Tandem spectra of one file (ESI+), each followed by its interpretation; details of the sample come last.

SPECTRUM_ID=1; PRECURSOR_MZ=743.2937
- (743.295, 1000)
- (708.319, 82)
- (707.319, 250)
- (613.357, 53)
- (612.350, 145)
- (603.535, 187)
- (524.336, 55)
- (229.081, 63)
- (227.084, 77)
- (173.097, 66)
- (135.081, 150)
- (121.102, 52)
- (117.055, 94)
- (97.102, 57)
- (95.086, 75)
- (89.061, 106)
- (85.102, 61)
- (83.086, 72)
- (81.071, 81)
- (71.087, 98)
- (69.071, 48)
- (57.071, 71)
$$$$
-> Neutral losses: HCl to 707.319. Fragments with one fitting formula: 135.081 C9H11O+, 121.102 C9H13+, 117.055 C5H9O3+, 97.102 C7H13+, 95.086 C7H11+, 89.061 C4H9O2+, 85.102 C6H13+, 83.086 C6H11+, 81.071 C6H9+. RT 15.1 min.

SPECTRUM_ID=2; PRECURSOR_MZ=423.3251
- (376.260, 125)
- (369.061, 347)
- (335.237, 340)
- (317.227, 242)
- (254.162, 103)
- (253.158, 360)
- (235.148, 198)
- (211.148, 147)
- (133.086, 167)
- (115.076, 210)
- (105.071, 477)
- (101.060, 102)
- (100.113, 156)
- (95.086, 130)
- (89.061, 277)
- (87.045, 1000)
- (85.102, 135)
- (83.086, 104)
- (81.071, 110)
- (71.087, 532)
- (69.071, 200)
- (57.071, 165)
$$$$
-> Tentative composition C29H43O2+. Another ion of the same compound would help confirm this. Estimated probability 0.78. RT 15.1 min.
Peak formulas, by exact mass: 335.237 C24H31O+; 253.158 C18H21O+; 235.148 C18H19+; 211.148 C16H19+; 115.076 C6H11O2+; 105.071 C8H9+; 101.060 C5H9O2+; 95.086 C7H11+; 87.045 C4H7O2+; 85.102 C6H13+; 83.086 C6H11+; 81.071 C6H9+; 71.087 C5H11+; 69.071 C5H9+

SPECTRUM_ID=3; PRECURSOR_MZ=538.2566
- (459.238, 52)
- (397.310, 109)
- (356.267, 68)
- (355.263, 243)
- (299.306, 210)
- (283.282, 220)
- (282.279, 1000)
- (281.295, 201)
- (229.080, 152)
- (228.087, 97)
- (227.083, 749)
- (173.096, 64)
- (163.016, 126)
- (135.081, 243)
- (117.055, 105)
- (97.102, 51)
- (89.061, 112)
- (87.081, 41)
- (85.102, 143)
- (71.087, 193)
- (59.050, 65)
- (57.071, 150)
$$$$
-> Fragments with one fitting formula: 135.081 C9H11O+, 117.055 C5H9O3+, 97.102 C7H13+, 89.061 C4H9O2+, 85.102 C6H13+. RT 15.1 min.

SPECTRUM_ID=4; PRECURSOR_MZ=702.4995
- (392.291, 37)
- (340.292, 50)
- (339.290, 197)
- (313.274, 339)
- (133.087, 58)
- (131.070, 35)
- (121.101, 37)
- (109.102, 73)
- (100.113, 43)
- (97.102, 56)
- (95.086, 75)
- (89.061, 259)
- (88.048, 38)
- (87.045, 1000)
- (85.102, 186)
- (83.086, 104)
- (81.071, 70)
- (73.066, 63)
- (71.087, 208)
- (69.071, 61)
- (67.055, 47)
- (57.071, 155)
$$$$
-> Fragments with one fitting formula: 133.087 C6H13O3+, 109.102 C8H13+, 97.102 C7H13+, 95.086 C7H11+, 89.061 C4H9O2+, 87.045 C4H7O2+, 85.102 C6H13+, 83.086 C6H11+, 81.071 C6H9+, 73.066 C4H9O+. Tentative formulas, best first: C34H72NO13+ (score 0.30, explains 75%). RT 15.2 min.

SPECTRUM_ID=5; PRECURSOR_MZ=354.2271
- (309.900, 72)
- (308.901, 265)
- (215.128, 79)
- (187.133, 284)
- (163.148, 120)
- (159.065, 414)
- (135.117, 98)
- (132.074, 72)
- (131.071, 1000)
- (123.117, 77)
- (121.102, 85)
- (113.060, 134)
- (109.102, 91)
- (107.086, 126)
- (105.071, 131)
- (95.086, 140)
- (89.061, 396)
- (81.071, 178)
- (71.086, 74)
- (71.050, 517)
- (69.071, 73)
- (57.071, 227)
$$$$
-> Tentative composition C19H32NO5+. Estimated probability 0.81. RT 15.2 min.
Peak formulas, by exact mass: 215.128 C11H19O4+; 187.133 C10H19O3+; 163.148 C12H19+; 159.065 C7H11O4+; 135.117 C10H15+; 131.071 C6H11O3+; 123.117 C9H15+; 121.102 C9H13+; 113.060 C6H9O2+; 109.102 C8H13+; 107.086 C8H11+; 105.071 C8H9+; 95.086 C7H11+; 81.071 C6H9+; 71.086 C5H11+; 71.050 C4H7O+; 69.071 C5H9+; 57.071 C4H9+

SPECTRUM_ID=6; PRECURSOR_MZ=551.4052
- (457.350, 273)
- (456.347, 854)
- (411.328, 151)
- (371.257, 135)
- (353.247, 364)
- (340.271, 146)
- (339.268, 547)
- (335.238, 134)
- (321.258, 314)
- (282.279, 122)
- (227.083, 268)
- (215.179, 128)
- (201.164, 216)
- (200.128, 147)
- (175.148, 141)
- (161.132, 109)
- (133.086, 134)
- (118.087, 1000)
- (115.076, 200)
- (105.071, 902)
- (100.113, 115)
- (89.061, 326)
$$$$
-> Tentative composition C31H55N2O6+. Likely class: Steroids and steroid derivatives. Estimated probability 0.69. RT 15.3 min.
Peak formulas, by exact mass: 456.347 C29H46NO3+; 411.328 C28H43O2+; 282.279 C18H36NO+; 227.083 C13H11N2O2+; 215.179 C16H23+; 201.164 C15H21+; 200.128 C10H18NO3+; 175.148 C13H19+; 161.132 C12H17+; 118.087 C5H12NO2+; 115.076 C6H11O2+; 105.071 C8H9+; 100.113 C6H14N+
Ranked candidates for C31H51NO6 [M+NH4]+: CC(=O)OC1CCC2(C)C(C1)CC(O)C1C2CCC2(C)C(C(C)CCC(=O)NC(C(=O)O)C(C)C)CCC12 (in silico): 11%; CC(C)C(CO)NC(=O)CCC(C)C1CCC2C3C(OC=O)CC4CC(OC=O)CCC4(C)C3CCC12C: 5%; not listed: 84%

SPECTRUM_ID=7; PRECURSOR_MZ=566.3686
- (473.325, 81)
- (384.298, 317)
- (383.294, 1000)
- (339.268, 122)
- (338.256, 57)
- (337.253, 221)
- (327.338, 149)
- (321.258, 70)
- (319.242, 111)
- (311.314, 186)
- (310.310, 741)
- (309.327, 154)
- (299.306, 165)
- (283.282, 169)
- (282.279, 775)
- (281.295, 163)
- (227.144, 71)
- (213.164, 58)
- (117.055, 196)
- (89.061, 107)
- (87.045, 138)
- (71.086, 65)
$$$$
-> Fragments with one fitting formula: 117.055 C5H9O3+, 89.061 C4H9O2+, 87.045 C4H7O2+, 71.086 C5H11+. RT 15.6 min.

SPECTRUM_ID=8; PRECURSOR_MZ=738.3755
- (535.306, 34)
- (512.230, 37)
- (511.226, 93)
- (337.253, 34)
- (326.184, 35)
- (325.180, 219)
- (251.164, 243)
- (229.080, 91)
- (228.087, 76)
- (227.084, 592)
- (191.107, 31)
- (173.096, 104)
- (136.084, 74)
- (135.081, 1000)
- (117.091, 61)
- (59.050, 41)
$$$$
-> Fragments with one fitting formula: 135.081 C9H11O+, 117.091 C6H13O2+. RT 15.6 min.

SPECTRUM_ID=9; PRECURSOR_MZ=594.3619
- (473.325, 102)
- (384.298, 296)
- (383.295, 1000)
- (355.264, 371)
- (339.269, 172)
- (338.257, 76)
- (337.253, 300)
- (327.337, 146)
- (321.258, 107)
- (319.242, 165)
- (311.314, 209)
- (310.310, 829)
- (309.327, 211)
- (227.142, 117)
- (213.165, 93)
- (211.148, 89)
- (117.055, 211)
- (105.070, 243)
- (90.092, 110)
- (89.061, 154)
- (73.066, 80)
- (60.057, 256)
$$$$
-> Fragments with one fitting formula: 117.055 C5H9O3+, 105.070 C8H9+, 90.092 C4H12NO+, 89.061 C4H9O2+, 73.066 C4H9O+. RT 15.6 min.

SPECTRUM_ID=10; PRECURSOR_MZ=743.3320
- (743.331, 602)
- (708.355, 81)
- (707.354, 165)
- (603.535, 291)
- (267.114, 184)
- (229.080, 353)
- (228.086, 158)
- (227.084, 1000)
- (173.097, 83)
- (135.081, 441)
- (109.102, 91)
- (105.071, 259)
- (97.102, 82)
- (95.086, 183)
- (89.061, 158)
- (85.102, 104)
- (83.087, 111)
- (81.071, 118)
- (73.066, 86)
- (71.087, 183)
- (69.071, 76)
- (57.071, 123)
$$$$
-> Fragments with one fitting formula: 135.081 C9H11O+, 109.102 C8H13+, 105.071 C8H9+, 95.086 C7H11+, 89.061 C4H9O2+, 85.102 C6H13+, 83.087 C6H11+, 81.071 C6H9+. RT 15.6 min.

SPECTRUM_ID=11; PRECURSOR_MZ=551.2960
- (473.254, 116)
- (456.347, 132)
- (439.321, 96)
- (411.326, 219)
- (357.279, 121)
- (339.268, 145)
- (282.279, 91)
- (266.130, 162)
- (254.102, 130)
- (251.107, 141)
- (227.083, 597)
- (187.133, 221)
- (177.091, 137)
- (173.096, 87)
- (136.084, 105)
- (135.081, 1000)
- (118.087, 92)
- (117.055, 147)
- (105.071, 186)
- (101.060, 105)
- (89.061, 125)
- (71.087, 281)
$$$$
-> Fragments with one fitting formula: 135.081 C9H11O+, 118.087 C5H12NO2+, 117.055 C5H9O3+, 105.071 C8H9+, 101.060 C5H9O2+, 89.061 C4H9O2+. RT 15.6 min.

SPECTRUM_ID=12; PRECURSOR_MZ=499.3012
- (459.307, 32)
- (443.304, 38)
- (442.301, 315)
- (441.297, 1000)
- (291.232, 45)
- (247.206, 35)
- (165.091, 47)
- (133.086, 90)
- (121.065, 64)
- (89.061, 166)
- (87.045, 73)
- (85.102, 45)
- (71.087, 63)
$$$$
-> Fragments with one fitting formula: 133.086 C6H13O3+, 121.065 C8H9O+, 89.061 C4H9O2+, 87.045 C4H7O2+. RT 15.7 min.

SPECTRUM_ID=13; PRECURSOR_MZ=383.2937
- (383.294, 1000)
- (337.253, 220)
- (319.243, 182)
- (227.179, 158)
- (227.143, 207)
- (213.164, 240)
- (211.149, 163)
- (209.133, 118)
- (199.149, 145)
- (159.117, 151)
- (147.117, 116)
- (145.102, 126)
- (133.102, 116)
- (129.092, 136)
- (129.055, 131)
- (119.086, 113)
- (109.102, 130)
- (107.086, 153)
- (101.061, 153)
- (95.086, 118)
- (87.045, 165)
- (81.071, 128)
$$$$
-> Likely formula C26H42O4 ([M+H-2H2O]+, ion C26H39O2+). Likely class: Steroids and steroid derivatives. Estimated probability 0.85. RT 15.7 min.
Peak formulas, by exact mass: 383.294 precursor; 337.253 C24H33O+; 319.243 C24H31+; 227.179 C17H23+; 227.143 C16H19O+; 213.164 C16H21+; 211.149 C16H19+; 209.133 C16H17+; 199.149 C15H19+; 159.117 C12H15+; 147.117 C11H15+; 145.102 C11H13+; 133.102 C10H13+; 129.092 C7H13O2+; 119.086 C9H11+; 109.102 C8H13+; 107.086 C8H11+; 101.061 C5H9O2+; 95.086 C7H11+; 87.045 C4H7O2+; 81.071 C6H9+
Ranked candidates for C26H42O4 [M+H-2H2O]+: CCOC(=O)CCC(C)C1CCC2C3C(O)CC4=CC(O)CCC4(C)C3CCC12C (in silico): 15%; not listed: 85%

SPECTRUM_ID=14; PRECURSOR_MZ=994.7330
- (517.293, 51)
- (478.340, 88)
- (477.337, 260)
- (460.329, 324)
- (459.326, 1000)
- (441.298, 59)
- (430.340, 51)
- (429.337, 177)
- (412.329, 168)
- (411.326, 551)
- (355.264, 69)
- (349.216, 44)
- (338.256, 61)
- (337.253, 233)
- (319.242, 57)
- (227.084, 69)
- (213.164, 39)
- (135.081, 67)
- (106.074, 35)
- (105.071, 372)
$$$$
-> Fragments with one fitting formula: 135.081 C9H11O+, 105.071 C8H9+. RT 15.7 min.

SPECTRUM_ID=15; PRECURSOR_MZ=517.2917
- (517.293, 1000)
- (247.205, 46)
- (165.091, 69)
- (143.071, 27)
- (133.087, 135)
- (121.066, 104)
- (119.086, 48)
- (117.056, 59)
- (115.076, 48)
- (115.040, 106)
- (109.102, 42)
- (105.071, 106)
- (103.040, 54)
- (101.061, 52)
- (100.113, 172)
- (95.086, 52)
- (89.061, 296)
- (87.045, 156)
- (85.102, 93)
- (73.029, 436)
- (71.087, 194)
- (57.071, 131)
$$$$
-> Tentative composition C28H46KO6+. Another ion of the same compound would help confirm this. Estimated probability 0.73. RT 15.7 min.
Peak formulas, by exact mass: 517.293 precursor; 247.205 C17H27O+; 165.091 C10H13O2+; 121.066 C8H9O+; 119.086 C9H11+; 117.056 C5H9O3+; 115.076 C6H11O2+; 115.040 C5H7O3+; 109.102 C8H13+; 105.071 C8H9+; 103.040 C4H7O3+; 101.061 C5H9O2+; 95.086 C7H11+; 87.045 C4H7O2+; 85.102 C6H13+; 73.029 C3H5O2+; 71.087 C5H11+; 57.071 C4H9+

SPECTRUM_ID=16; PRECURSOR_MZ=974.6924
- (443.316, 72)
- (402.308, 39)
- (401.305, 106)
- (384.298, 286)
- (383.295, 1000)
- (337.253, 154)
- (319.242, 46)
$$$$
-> Likely formula C28H46O6 ([2M+NH4]+, ion C56H96NO12+). Likely class: Steroids and steroid derivatives. Another ion of the same compound would help confirm this. Estimated probability 0.82. RT 15.7 min.
Peak formulas, by exact mass: 443.316 C28H43O4+; 401.305 C26H41O3+; 383.295 C26H39O2+; 337.253 C24H33O+; 319.242 C24H31+

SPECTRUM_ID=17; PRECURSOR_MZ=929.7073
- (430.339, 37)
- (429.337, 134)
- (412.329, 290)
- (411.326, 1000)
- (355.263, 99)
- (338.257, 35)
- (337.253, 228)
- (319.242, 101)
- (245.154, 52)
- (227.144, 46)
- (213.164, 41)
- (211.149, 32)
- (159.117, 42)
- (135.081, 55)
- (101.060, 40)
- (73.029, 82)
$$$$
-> Tentative composition C56H97O10+. Estimated probability 0.81. RT 15.7 min.
Peak formulas, by exact mass: 429.337 C28H45O3+; 411.326 C28H43O2+; 355.263 C24H35O2+; 337.253 C24H33O+; 319.242 C24H31+; 245.154 C16H21O2+; 227.144 C16H19O+; 213.164 C16H21+; 159.117 C12H15+; 135.081 C9H11O+; 101.060 C5H9O2+; 73.029 C3H5O2+
Ranked candidates for C28H48O5 [2M+H]+: CC(C)COC(=O)CCC(C)C1CCC2C3C(O)CC4CC(O)CCC4(C)C3CC(O)C12C: 10%; CC(CCC(=O)OC(C)(C)C)C1CCC2C3C(O)CC4CC(O)CCC4(C)C3CC(O)C12C: 4%; CCC(C)OC(=O)CCC(C)C1CCC2C3C(O)CC4CC(O)CCC4(C)C3CC(O)C12C: 4%; not listed: 82%

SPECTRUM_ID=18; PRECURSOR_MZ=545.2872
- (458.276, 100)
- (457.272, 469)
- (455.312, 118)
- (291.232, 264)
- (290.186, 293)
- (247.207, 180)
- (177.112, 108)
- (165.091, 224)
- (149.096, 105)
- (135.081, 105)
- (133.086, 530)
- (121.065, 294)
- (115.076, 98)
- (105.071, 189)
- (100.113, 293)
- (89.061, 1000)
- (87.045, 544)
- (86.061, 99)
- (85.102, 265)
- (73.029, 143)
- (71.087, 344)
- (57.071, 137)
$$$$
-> Fragments with one fitting formula: 133.086 C6H13O3+, 121.065 C8H9O+, 115.076 C6H11O2+, 105.071 C8H9+, 100.113 C6H14N+, 89.061 C4H9O2+, 87.045 C4H7O2+, 86.061 C4H8NO+, 85.102 C6H13+, 73.029 C3H5O2+. RT 15.9 min.

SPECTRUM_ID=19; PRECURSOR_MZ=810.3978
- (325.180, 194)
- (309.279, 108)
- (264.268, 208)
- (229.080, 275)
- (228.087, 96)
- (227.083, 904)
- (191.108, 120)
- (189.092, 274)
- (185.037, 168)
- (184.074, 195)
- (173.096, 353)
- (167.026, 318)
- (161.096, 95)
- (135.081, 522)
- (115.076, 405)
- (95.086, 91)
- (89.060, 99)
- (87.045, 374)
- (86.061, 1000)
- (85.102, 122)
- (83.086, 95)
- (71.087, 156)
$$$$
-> Fragments with one fitting formula: 135.081 C9H11O+, 115.076 C6H11O2+, 95.086 C7H11+, 89.060 C4H9O2+, 87.045 C4H7O2+, 86.061 C4H8NO+, 85.102 C6H13+, 83.086 C6H11+. RT 15.9 min.

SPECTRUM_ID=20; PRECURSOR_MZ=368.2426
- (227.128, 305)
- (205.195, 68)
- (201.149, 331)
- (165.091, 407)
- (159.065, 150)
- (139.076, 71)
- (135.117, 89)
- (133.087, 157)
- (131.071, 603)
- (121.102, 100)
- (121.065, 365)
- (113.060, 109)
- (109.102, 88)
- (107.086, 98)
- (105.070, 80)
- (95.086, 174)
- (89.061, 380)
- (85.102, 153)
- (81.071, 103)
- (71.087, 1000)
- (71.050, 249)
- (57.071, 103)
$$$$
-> Likely formula C20H30O5 ([M+NH4]+, ion C20H34NO5+). Estimated probability 0.86. RT 15.9 min.
Peak formulas, by exact mass: 227.128 C12H19O4+; 205.195 C15H25+; 201.149 C11H21O3+; 165.091 C10H13O2+; 159.065 C7H11O4+; 139.076 C8H11O2+; 135.117 C10H15+; 131.071 C6H11O3+; 121.102 C9H13+; 121.065 C8H9O+; 113.060 C6H9O2+; 109.102 C8H13+; 107.086 C8H11+; 105.070 C8H9+; 95.086 C7H11+; 85.102 C6H13+; 81.071 C6H9+; 71.087 C5H11+; 71.050 C4H7O+; 57.071 C4H9+

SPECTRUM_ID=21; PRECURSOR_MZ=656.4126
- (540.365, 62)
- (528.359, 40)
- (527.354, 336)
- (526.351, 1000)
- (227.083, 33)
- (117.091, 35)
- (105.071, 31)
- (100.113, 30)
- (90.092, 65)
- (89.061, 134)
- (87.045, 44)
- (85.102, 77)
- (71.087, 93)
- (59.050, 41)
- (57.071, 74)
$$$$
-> Tentative composition C36H59NNaO8+. Another ion of the same compound would help confirm this. Estimated probability 0.75. RT 16.0 min.
Peak formulas, by exact mass: 526.351 C30H49NNaO5+; 90.092 C4H12NO+; 87.045 C4H7O2+; 85.102 C6H13+; 71.087 C5H11+; 59.050 C3H7O+; 57.071 C4H9+

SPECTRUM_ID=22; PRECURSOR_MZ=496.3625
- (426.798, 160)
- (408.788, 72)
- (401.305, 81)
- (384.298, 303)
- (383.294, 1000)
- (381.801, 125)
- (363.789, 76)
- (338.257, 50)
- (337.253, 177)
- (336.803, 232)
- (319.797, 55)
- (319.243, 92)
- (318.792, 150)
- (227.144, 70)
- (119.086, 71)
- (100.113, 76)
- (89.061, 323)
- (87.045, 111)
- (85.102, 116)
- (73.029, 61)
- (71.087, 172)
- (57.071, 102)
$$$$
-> [M+NH4]+ of C28H46O6; a weak lead is CCOC(=O)CCC(C)C1CCC2C3C(O)CC4CC(OC(C)=O)CCC4(C)C3CC(O)C12C or something close to it. Likely class: Steroids and steroid derivatives. Estimated probability 0.50. RT 16.0 min.
Peak formulas, by exact mass: 401.305 C26H41O3+; 383.294 C26H39O2+; 227.144 C16H19O+; 119.086 C9H11+; 87.045 C4H7O2+; 85.102 C6H13+; 73.029 C3H5O2+; 71.087 C5H11+; 57.071 C4H9+
Ranked candidates for C28H46O6 [M+NH4]+: CCOC(=O)CCC(C)C1CCC2C3C(O)CC4CC(OC(C)=O)CCC4(C)C3CC(O)C12C: 10%; CC(CCC(=O)OCC=CCO)C1CCC2C3C(O)CC4CC(O)CCC4(C)C3CC(O)C12C: 7%; not listed: 83%

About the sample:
Source: Fusarium fujikuroi
Instrument: Q Exactive
Material: culture extract
Treatment: unconditioned medium control
Medium: high-nitrogen ICI medium (60 mM NH4NO3)
Study: Fusarium
Keywords: Co-Culture 10% ICI 100% ICI
Accession: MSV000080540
